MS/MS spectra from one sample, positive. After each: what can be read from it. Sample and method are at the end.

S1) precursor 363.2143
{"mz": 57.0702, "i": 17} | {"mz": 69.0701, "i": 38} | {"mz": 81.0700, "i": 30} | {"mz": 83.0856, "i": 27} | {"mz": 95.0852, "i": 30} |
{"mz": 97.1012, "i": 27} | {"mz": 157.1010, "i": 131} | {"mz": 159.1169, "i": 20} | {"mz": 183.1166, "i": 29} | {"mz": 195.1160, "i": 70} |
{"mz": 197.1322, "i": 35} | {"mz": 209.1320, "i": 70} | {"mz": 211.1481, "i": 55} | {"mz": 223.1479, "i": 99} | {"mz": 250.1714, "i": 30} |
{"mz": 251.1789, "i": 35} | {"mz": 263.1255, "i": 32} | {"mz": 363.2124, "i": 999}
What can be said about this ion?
C19H32NaO5+; most likely C19H32O5 as [M+Na]+. No structure assigned. This ion alone may not settle the call. (p = 0.81). RT = 6.8 min.
Peak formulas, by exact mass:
- 57.0702 = C4H9+
- 69.0701 = C5H9+
- 81.0700 = C6H9+
- 83.0856 = C6H11+
- 95.0852 = C7H11+
- 97.1012 = C7H13+
- 157.1010 = C12H13+
- 159.1169 = C12H15+
- 183.1166 = C14H15+
- 195.1160 = C15H15+
- 197.1322 = C15H17+
- 209.1320 = C16H17+
- 211.1481 = C16H19+
- 223.1479 = C17H19+
- 263.1255 = C13H20NaO4+
- 363.2124 = C19H32NaO5+ (precursor)

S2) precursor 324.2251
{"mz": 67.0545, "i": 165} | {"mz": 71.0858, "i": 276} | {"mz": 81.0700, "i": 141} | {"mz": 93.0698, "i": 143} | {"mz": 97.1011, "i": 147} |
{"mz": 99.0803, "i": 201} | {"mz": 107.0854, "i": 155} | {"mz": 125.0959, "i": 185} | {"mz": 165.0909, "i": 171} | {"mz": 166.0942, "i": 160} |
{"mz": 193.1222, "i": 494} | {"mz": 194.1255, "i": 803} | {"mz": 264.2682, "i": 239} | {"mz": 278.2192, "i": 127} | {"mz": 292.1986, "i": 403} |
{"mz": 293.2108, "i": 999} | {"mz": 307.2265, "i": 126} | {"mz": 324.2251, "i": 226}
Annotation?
Ion formula probably C19H31O4+. What was isolated is the M+1 isotope of that ion. (p = 0.90). RT = 6.9 min

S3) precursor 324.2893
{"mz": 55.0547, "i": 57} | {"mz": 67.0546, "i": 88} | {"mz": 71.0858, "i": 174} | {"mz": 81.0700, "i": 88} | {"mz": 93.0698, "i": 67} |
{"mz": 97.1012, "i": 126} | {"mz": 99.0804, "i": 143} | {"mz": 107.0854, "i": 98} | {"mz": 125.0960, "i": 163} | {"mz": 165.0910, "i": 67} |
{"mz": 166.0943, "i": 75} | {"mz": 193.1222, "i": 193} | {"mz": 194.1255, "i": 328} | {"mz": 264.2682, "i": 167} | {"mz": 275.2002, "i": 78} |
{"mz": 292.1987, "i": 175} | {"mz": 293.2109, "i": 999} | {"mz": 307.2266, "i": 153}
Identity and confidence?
Ion formula probably C20H38NO2+. Some main peaks are unassigned, so the spectrum may be mixed. RT = 6.9 min

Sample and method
Source given for the study: environmental samples
Mass spectrometer: Q Exactive
Sample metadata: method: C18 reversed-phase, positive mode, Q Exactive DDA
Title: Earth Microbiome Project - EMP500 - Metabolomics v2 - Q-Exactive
